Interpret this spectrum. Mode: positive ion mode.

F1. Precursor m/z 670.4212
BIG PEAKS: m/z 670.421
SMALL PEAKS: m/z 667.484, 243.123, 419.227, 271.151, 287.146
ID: The ion is C28H64NO16+. Another ion of the same compound would help confirm this. Retention time: 11.8 min.

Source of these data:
Species: Citrus sinensis
Instrument: maXis 4G
Material: leaf
Extract: ethanol (100%)
Project: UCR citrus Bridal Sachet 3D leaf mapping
